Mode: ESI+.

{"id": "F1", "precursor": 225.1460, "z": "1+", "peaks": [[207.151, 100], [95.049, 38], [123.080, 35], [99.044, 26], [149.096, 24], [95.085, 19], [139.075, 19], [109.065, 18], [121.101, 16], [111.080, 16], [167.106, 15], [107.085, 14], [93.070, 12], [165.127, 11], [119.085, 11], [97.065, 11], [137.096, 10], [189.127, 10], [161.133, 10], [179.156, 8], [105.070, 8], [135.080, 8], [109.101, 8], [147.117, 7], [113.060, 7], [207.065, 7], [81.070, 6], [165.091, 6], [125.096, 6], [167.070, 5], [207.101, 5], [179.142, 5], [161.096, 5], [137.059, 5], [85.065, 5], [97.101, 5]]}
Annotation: Low-mass fragments fit 149.096 C10H13O+. No formula scored well. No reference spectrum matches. RT 2.4 min.

{"id": "F2", "precursor": 314.2169, "z": "1+", "peaks": [[103.075, 100, "C5H11O2+ (*CCOCCOC)"], [89.060, 79, "C4H9O2+"], [133.086, 41, "C6H13O3+"], [297.190, 41, "C13H29O7+ (loss of NH3)"], [147.101, 25, "C7H15O3+ (*CCOCCOCCOC)"], [177.112, 10]]}
Annotation: Likely hexaethylene glycol monomethyl ether, COCCOCCOCCOCCOCCOCCO (C13H28O7, [M+NH4]+). Class: Organooxygen compounds. (p = 0.80). RT 2.4 min.
Structure candidates for C13H28O7 [M+NH4]+, most likely first: hexaethylene glycol monomethyl ether, COCCOCCOCCOCCOCCOCCO 0.80; not listed 0.20

{"id": "F3", "precursor": 416.2847, "z": "1+", "peaks": [[89.060, 100, "C4H9O2+"], [133.086, 65, "C6H13O3+"], [371.227, 50, "C16H35O9+ (loss of C2H7N)"], [177.112, 25, "C8H17O4+"], [416.284, 12, "C18H42NO9+ (precursor)"], [283.175, 4, "C12H27O7+"], [327.201, 4, "C14H31O8+ (loss of C4H11NO)"], [87.044, 4, "C4H7O2+"]]}
Annotation: C18H42NO9+; most likely C18H38O9 as [M+NH4]+. No structure assigned. Class: Organooxygen compounds. (p = 0.84). RT 2.4 min.
Structure candidates for C18H38O9 [M+NH4]+, most likely first: 3,6,9,12,15,18,21,24-octaoxahexacosan-1-ol, CCOCCOCCOCCOCCOCCOCCOCCOCCO 0.41; not listed 0.59

{"id": "F4", "precursor": 259.1541, "z": "1+", "peaks": [[259.153, 100, "C13H23O5+ (precursor)"], [205.122, 15, "C13H17O2+ (loss of 3 H2O)"], [111.080, 13, "C7H11O+"], [223.133, 13, "C13H19O3+ (loss of 2 H2O)"], [97.065, 10, "C6H9O+"], [139.075, 10, "C8H11O2+"], [177.128, 8, "C12H17O+ (loss of CH6O4)"], [95.085, 6, "C7H11+"], [163.112, 6, "C11H15O+ (loss of C2H8O4)"], [145.101, 6, "C11H13+"], [109.065, 6, "C7H9O+"], [187.112, 6, "C13H15O+ (loss of H8O4)"], [85.065, 5, "C5H9O+"], [107.085, 5, "C8H11+"], [159.116, 5, "C12H15+"], [101.060, 5, "C5H9O2+"], [167.106, 5, "C10H15O2+ (loss of C3H8O3)"], [195.137, 4, "C12H19O2+ (loss of CH2O2 + H2O)"], [193.122, 4, "C12H17O2+ (loss of CH6O3)"], [81.070, 4, "C6H9+"], [133.101, 4, "C10H13+"], [83.049, 4, "C5H7O+"], [103.112, 4, "C6H15O+"], [149.096, 3, "C10H13O+"], [127.075, 3, "C7H11O2+"], [143.930, 3]]}
Annotation: C13H23O5+; most likely C13H22O5 as [M+H]+. No structure assigned. (p = 0.72). RT 2.4 min.
Structure candidates for C13H22O5 [M+H]+, most likely first: 6-oxotridecanedioic acid, O=C(O)CCCCCCC(=O)CCCCC(=O)O 0.18; 7-oxotridecanedioic acid, O=C(O)CCCCCC(=O)CCCCCC(=O)O 0.04; not listed 0.78

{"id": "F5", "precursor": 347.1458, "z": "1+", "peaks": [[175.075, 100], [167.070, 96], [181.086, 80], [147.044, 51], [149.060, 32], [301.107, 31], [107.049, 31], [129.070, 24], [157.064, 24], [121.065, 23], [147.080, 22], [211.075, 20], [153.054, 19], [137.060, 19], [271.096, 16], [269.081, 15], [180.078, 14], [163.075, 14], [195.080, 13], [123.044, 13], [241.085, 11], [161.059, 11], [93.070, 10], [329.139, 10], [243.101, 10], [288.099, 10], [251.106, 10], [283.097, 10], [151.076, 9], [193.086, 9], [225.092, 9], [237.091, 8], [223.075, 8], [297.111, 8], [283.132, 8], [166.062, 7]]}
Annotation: Low-mass fragments fit 153.054 C8H9O3+, 129.070 C10H9+, 123.044 C7H7O2+, 121.065 C8H9O+, 107.049 C7H7O+, 93.070 C7H9+. Ranked ion formulas (unconfirmed): C17H24NaO6+ (91% of fragment height). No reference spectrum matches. RT 2.5 min.

{"id": "F6", "precursor": 237.1694, "z": "1+", "peaks": [[193.049, 100], [149.023, 72], [177.091, 64], [109.065, 54, "C7H9O+"], [219.101, 49], [99.044, 49, "C5H7O2+"], [121.064, 45, "C8H9O+"], [149.096, 41, "C10H13O+ (loss of CH12O4)"], [159.080, 41], [87.044, 40, "C4H7O2+"], [103.075, 39, "C5H11O2+"], [191.106, 35], [131.085, 32], [151.123, 30], [95.049, 29, "C6H7O+"], [219.138, 28], [135.080, 27, "C9H11O+"], [93.070, 26, "C7H9+"], [179.106, 26], [195.101, 26], [97.065, 22, "C6H9O+"], [105.070, 22, "C8H9+"], [139.075, 21, "C8H11O2+ (loss of C3H14O3)"], [107.085, 21, "C8H11+"], [145.101, 20], [163.111, 20], [83.049, 20, "C5H7O+"], [81.070, 20, "C6H9+"], [111.080, 19, "C7H11O+"], [191.070, 19], [151.075, 19], [173.096, 18], [95.085, 18, "C7H11+"], [119.086, 18, "C9H11+"], [133.101, 17, "C10H13+"], [151.111, 16, "C10H15O+ (loss of CH10O4)"]]}
Annotation: C11H25O5+; most likely C11H24O5 as [M+H]+. No structure assigned. A better scan would help confirm this. (p = 0.90). RT 2.5 min.

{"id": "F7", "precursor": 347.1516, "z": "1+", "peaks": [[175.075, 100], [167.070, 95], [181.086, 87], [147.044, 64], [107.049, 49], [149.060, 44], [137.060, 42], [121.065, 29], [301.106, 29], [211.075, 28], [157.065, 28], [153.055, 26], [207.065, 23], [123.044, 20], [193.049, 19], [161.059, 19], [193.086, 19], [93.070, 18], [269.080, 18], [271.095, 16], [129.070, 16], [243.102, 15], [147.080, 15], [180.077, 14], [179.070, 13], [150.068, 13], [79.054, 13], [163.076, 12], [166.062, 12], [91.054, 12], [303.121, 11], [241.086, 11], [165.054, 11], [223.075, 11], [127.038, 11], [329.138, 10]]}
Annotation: Ranked ion formulas (unconfirmed): C19H24ClN2O2+ (77% of fragment height); C16H27O6S+ (77% of fragment height). Top candidate: [M+H]+ of C19H23ClN2O2. Under C19H24ClN2O2+: assigned ions: 211.075 C14H11O2+, 180.077 C7H15ClNO2+, 175.075 C11H11O2+, 166.062 C6H13ClNO2+, 163.076 C10H11O2+, 161.059 C10H9O2+, 157.065 C11H9O+, 150.068 C6H13ClNO+, 149.060 C9H9O2+, 147.080 C10H11O+, 147.044 C9H7O2+, 137.060 C8H9O2+, 129.070 C10H9+, 123.044 C7H7O2+, 121.065 C8H9O+, 107.049 C7H7O+, 93.070 C7H9+, 91.054 C7H7+, 79.054 C6H7+. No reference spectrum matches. RT 2.5 min.

{"id": "F8", "precursor": 312.2015, "z": "1+", "peaks": [[87.044, 100, "C4H7O2+"], [89.060, 66, "C4H9O2+"], [133.086, 38, "C6H13O3+"], [312.202, 29, "C13H30NO7+ (precursor)"], [131.070, 23, "C6H11O3+"], [175.096, 20], [103.075, 9, "C5H11O2+"], [209.138, 6, "C9H21O5+"], [177.113, 6, "C8H17O4+"], [207.122, 4, "C9H19O5+"]]}
Annotation: C13H30NO7+; most likely C13H26O7 as [M+NH4]+. No structure assigned. (p = 0.80). RT 2.5 min.
Structure candidates for C13H26O7 [M+NH4]+, most likely first: COCCOCCOCCOCCOCCC(=O)OC 0.29; OCCOCCOCCOCCOCCOCC1CO1 0.04; COCCOCCOCCOCCOCCOCC=O 0.04; not listed 0.63

{"id": "F9", "precursor": 432.2798, "z": "1+", "peaks": [[89.060, 100, "C4H9O2+ (*CCOCCO)"], [133.086, 56, "C6H13O3+ (*CCOCCOCCO)"], [415.253, 20, "C18H39O10+ (loss of NH3)"], [177.112, 15, "C8H17O4+ (*CCOCCOCCOCCO)"], [87.044, 6, "C4H7O2+"]]}
Annotation: Likely Nonaethylene glycol, OCCOCCOCCOCCOCCOCCOCCOCCOCCO (C18H38O10, [M+NH4]+). Class: Organooxygen compounds. (p = 0.88). RT 2.6 min.
Structure candidates for C18H38O10 [M+NH4]+, most likely first: Nonaethylene glycol, OCCOCCOCCOCCOCCOCCOCCOCCOCCO 0.88; not listed 0.12

{"id": "F10", "precursor": 460.3109, "z": "1+", "peaks": [[89.060, 100, "C4H9O2+"], [133.086, 74, "C6H13O3+"], [415.253, 46, "C18H39O10+ (loss of C2H7N)"], [177.112, 23, "C8H17O4+"], [460.310, 17, "C20H46NO10+ (precursor)"], [87.044, 8, "C4H7O2+"], [103.039, 6, "C4H7O3+"], [221.138, 5, "C10H21O5+"], [283.174, 5, "C12H27O7+"]]}
Annotation: [M+NH4]+ of C20H42O10; best candidate, uncertain: PEG-10EO, CCOCCOCCOCCOCCOCCOCCOCCOCCOCCO. Class: Organooxygen compounds. (p = 0.55). RT 2.6 min.
Structure candidates for C20H42O10 [M+NH4]+, most likely first: PEG-10EO, CCOCCOCCOCCOCCOCCOCCOCCOCCOCCO 0.55; not listed 0.45

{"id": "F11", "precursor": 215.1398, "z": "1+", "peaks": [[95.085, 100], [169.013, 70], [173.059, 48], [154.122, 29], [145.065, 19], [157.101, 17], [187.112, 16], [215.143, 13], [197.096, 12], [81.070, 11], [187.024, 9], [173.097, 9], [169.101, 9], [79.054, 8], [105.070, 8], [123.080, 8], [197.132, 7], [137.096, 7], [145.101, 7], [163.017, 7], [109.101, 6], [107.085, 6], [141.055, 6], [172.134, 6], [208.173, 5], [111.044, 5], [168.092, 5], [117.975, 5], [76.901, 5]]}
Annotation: Tentative composition C10H19N2O3+. A better scan would help confirm this. RT 2.6 min.

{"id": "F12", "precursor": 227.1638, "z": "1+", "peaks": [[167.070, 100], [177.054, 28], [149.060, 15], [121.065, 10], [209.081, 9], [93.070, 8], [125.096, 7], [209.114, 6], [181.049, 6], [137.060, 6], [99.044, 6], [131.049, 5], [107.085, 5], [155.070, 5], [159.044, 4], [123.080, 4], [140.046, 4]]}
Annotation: Composition C13H23O3+; not identified further. A better scan would help confirm this. Much of the strong signal is not assigned to this ion. RT 2.6 min.

{"id": "F13", "precursor": 358.2432, "z": "1+", "peaks": [[103.075, 100, "C5H11O2+ (*CCOCCOC)"], [89.060, 81, "C4H9O2+"], [133.086, 49, "C6H13O3+"], [147.101, 29, "C7H15O3+ (*CCOCCOCCOC)"], [341.217, 28, "C15H33O8+ (loss of NH3)"], [177.112, 12, "C8H17O4+"]]}
Annotation: Likely COCCOCCOCCOCCOCCOCCOCCO (C15H32O8, [M+NH4]+). Class: Organooxygen compounds. (p = 0.76). RT 2.6 min.
Structure candidates for C15H32O8 [M+NH4]+, most likely first: COCCOCCOCCOCCOCCOCCOCCO 0.76; not listed 0.24

{"id": "F14", "precursor": 341.2172, "z": "1+", "peaks": [[103.075, 100, "C5H11O2+"], [89.060, 99, "C4H9O2+"], [133.086, 36, "C6H13O3+"], [147.101, 15, "C7H15O3+"], [177.112, 5, "C8H17O4+"], [87.044, 5, "C4H7O2+"]]}
Annotation: [M+H]+ of C15H32O8; best candidate, uncertain: COCCOCCOCCOCCOCCOCCOCCO. Class: Organooxygen compounds. (p = 0.70). RT 2.6 min.
Structure candidates for C15H32O8 [M+H]+, most likely first: COCCOCCOCCOCCOCCOCCOCCO 0.70; not listed 0.30

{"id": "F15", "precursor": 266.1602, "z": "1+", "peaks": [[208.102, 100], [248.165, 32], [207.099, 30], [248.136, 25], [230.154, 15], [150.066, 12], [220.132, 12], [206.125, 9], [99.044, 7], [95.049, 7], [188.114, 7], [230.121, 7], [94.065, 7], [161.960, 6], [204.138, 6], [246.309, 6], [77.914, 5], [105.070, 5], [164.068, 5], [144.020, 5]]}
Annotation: No formula scored well. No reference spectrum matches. RT 2.6 min.

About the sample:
Organism listed for the study: Homo sapiens
Mass spectrometer: Q Exactive
Material: surface swab
Setting: house
Extract: ethanol
Study: Homechem LCMS data
Tags: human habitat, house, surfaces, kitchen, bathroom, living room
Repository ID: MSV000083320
